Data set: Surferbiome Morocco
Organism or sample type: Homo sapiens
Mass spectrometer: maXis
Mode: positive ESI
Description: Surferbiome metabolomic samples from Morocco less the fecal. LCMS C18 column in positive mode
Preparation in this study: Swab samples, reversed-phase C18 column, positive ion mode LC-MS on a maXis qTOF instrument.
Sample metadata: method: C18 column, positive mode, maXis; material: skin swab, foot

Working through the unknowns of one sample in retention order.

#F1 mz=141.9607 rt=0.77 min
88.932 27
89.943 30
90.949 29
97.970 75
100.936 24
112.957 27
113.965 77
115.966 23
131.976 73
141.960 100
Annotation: Reads as inorganic or metal-containing ion. Estimated probability 0.80.

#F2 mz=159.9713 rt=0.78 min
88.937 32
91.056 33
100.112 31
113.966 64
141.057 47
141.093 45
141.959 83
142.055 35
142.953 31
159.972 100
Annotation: Ion formula probably C4H2NO4S+. The call may need more than this one scan. Much of the strong signal is not assigned to this ion.

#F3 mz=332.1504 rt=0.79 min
89.062 3
105.035 18 C7H5O+
106.036 4
149.062 100 C9H9O2+
150.064 12
157.084 9
159.093 3
218.108 3
289.998 3
315.129 4
Annotation: [M+NH4]+ of C18H18O5; a weak lead is Diethylene glycol dibenzoate, O=C(OCCOCCOC(=O)c1ccccc1)c1ccccc1 or something close to it. Estimated probability 0.53.
Possible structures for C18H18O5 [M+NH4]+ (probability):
Diethylene glycol dibenzoate, O=C(OCCOCCOC(=O)c1ccccc1)c1ccccc1 26%
none of these 74%

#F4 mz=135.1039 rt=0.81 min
78.928 6
83.077 5
89.061 63 C4H9O2+ (C2H6O lost)
97.023 5
100.861 5
113.024 7
116.089 5
117.093 13 C6H13O2+ (H2O lost)
127.012 5
135.104 100 C6H15O3+ precursor
Annotation: [M+H]+ of C6H14O3; best candidate, uncertain: 2-(2-Ethoxyethoxy)ethanol, CCOCCOCCO. A better scan would help confirm this. Estimated probability 0.58.
Possible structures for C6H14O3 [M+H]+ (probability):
2-(2-Ethoxyethoxy)ethanol, CCOCCOCCO 58%
none of these 42%

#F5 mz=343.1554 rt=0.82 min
105.036 39 C7H5O+
121.103 10 C9H13+
157.086 11 C8H13O3+
163.077 100 C10H11O2+
164.078 16
180.042 9
184.100 10
201.990 9
239.939 10
317.091 11
Annotation: Likely Di(propylene glycol) dibenzoate, CC(COCC(C)OC(=O)c1ccccc1)OC(=O)c1ccccc1 or a close isomer (C20H22O5, [M+H]+). Estimated probability 0.74.
Possible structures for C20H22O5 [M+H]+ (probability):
Di(propylene glycol) dibenzoate, CC(COCC(C)OC(=O)c1ccccc1)OC(=O)c1ccccc1 43%
2-(2-benzoyloxypropoxy)propyl benzoate, CC(COC(=O)c1ccccc1)OCC(C)OC(=O)c1ccccc1 6%
3-(3-benzoyloxypropoxy)propyl benzoate, O=C(OCCCOCCCOC(=O)c1ccccc1)c1ccccc1 5%
3-(2-benzoyloxypropoxy)propyl benzoate, CC(COCCCOC(=O)c1ccccc1)OC(=O)c1ccccc1 3%
none of these 43%

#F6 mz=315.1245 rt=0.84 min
105.035 18 C7H5O+ benzoyl
138.119 2
149.062 100 C9H9O2+ (piece *CCOC(=O)c1ccccc1)
150.065 17
151.067 3
157.085 17
162.945 2
176.156 2
183.098 7
221.166 2
Annotation: Likely Diethylene glycol dibenzoate, O=C(OCCOCCOC(=O)c1ccccc1)c1ccccc1 (C18H18O5, [M+H]+). A better scan would help confirm this. Estimated probability 0.80.
Possible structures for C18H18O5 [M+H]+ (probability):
Diethylene glycol dibenzoate, O=C(OCCOCCOC(=O)c1ccccc1)c1ccccc1 80%
none of these 20%

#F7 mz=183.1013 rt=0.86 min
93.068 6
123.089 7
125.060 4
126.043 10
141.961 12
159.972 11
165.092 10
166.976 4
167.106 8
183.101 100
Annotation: Mass differences fit H2O to 165.092. Formula: undetermined. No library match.

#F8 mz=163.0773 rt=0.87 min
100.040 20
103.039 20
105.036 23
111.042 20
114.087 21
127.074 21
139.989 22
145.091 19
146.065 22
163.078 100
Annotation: Ion formula probably C10H11O2+. A better scan would help confirm this. Much of the strong signal is not assigned to this ion.

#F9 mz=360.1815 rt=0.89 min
91.056 6 C7H7+
105.035 34 C7H5O+
158.845 7
161.062 6 C10H9O2+
163.078 100 C10H11O2+
164.080 13
165.086 9
177.059 7
181.083 6
183.103 9 C10H15O3+
Annotation: Ion formula probably C20H26NO5+. Estimated probability 0.81.

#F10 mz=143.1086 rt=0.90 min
83.051 3 C5H7O+ (C3H8O lost)
83.088 4
97.065 7 C6H9O+ (C2H6O lost)
97.102 9 C7H13+ (CH2O2 lost)
107.087 13 C8H11+ (2 H2O lost)
113.058 4
125.097 56 C8H13O+ (H2O lost)
126.102 6
130.025 4
143.108 100 C8H15O2+ precursor
Annotation: The ion is C8H15O2+. A better scan would help confirm this. Estimated probability 0.94.
Possible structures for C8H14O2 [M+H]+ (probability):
CCCC1CCCC(=O)O1 7%
4,6-dimethyloxepan-2-one, CC1COC(=O)CC(C)C1 5%
4,7-dimethyloxepan-2-one, CC1CCC(C)OC(=O)C1 3%
none of these 85%

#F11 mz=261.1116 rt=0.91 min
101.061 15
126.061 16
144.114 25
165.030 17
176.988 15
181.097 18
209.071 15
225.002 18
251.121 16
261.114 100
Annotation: Ion formula probably C13H18NaO4+. Another ion of the same compound would help confirm this.

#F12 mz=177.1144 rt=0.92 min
97.066 32 C6H9O+ (C2H8O3 lost)
119.049 13
141.094 100 C8H13O2+ (2 H2O lost)
142.095 16
143.105 11
158.003 10
159.102 15 C8H15O3+ (H2O lost)
160.075 9
164.068 9
177.115 9 C8H17O4+ precursor
Annotation: Ion formula probably C8H17O4+. Estimated probability 0.59.

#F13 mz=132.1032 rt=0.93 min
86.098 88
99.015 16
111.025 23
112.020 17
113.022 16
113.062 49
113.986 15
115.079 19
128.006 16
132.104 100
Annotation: C6H14NO2+; most likely C6H13NO2 as [M+H]+. No structure assigned.

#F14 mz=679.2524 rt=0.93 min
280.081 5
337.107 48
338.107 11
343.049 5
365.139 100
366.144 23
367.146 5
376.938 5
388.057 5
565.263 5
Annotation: Formula: undetermined. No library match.

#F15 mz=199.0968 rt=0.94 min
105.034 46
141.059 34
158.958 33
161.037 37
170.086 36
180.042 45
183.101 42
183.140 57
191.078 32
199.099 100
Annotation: The ion is C10H15O4+. A better scan would help confirm this. Much of the strong signal is not assigned to this ion.

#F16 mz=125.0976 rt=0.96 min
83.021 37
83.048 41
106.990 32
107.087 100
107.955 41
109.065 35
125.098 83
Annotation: The ion is C8H13O+. A better scan would help confirm this.

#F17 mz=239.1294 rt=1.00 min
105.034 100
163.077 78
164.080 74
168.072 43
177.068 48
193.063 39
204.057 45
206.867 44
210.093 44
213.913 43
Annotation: Ion formula probably C13H19O4+. Much of the strong signal is not assigned to this ion.

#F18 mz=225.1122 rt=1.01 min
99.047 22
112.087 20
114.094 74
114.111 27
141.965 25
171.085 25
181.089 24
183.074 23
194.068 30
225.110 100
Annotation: Low-mass fragments fit 114.094 C6H12NO+, 99.047 C5H7O2+. Formula: undetermined. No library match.

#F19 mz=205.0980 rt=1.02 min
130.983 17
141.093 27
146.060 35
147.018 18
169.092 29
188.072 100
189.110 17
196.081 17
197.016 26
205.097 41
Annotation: The ion is C11H13N2O2+.

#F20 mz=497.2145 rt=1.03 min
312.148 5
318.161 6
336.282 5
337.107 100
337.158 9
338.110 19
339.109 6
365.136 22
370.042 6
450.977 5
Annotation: Tentative formulas, best first: C27H33N2O5S+, score 0.10. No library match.

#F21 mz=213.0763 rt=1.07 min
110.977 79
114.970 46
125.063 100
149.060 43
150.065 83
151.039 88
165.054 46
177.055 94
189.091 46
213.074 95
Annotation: Mass differences fit 2 H2O to 177.055, CH2O2 + H2O to 149.060. Formula: undetermined. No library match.

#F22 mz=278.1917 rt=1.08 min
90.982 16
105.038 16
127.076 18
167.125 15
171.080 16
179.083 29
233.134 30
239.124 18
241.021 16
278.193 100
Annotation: Ion formula probably C20H24N+. A better scan would help confirm this. Much of the strong signal is not assigned to this ion.

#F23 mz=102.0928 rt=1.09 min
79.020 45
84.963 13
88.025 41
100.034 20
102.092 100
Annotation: Ion formula probably C5H12NO+. A better scan would help confirm this.

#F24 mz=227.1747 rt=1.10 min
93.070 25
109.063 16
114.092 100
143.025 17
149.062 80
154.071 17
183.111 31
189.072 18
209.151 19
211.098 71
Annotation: Ion formula probably C12H23N2O2+. A better scan would help confirm this. Much of the strong signal is not assigned to this ion.

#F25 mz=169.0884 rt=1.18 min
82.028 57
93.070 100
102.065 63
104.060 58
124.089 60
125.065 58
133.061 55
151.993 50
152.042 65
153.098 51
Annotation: Ion formula probably C9H13O3+. A better scan would help confirm this. Much of the strong signal is not assigned to this ion.

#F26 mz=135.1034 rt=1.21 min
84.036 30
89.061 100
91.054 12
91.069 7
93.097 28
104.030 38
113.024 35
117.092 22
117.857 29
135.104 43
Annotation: Ion formula probably C6H15O3+.

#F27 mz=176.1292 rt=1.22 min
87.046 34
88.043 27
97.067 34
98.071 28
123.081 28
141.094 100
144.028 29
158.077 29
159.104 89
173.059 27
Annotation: The ion is C8H18NO3+. Much of the strong signal is not assigned to this ion.

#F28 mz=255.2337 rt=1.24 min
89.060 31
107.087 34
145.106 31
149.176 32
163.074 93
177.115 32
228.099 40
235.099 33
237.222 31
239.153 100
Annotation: Ion formula probably C16H31O2+. Much of the strong signal is not assigned to this ion.

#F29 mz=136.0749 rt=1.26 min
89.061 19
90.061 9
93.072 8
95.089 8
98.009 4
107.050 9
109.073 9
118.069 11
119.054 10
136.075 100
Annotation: Low-mass fragments fit 89.061 C4H9O2+. Formula: undetermined. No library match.

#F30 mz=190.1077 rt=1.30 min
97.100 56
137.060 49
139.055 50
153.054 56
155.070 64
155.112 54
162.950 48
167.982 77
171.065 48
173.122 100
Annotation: Ion formula probably C8H16NO4+. A better scan would help confirm this. Much of the strong signal is not assigned to this ion.

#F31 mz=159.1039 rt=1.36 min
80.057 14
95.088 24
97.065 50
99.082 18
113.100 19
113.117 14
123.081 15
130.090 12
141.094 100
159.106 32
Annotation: Ion formula probably C8H15O3+.

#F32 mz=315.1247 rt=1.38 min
91.054 1
99.043 1
105.035 10 C7H5O+
149.062 100 C9H9O2+
150.065 12
152.059 1
157.088 1
193.078 1
233.875 1
269.035 1
Annotation: Likely Diethylene glycol dibenzoate, O=C(OCCOCCOC(=O)c1ccccc1)c1ccccc1 or a close isomer (C18H18O5, [M+H]+). Estimated probability 0.89.
Possible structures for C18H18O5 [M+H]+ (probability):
Diethylene glycol dibenzoate, O=C(OCCOCCOC(=O)c1ccccc1)c1ccccc1 42%
none of these 58%

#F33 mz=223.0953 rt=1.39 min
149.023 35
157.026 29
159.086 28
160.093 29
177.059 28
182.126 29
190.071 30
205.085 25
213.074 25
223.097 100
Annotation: Ion formula probably C12H15O4+. A better scan would help confirm this. Much of the strong signal is not assigned to this ion.

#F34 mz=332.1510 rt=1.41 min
105.036 14 C7H5O+
117.105 2
143.880 2
149.062 100 C9H9O2+
150.066 19
156.136 2
165.099 2
278.122 2
315.125 3
316.124 2
Annotation: Likely Diethylene glycol dibenzoate, O=C(OCCOCCOC(=O)c1ccccc1)c1ccccc1 or a close isomer (C18H18O5, [M+NH4]+). Likely class: Benzene and substituted derivatives. Estimated probability 0.86.
Possible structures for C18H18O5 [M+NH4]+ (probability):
Diethylene glycol dibenzoate, O=C(OCCOCCOC(=O)c1ccccc1)c1ccccc1 47%
none of these 53%
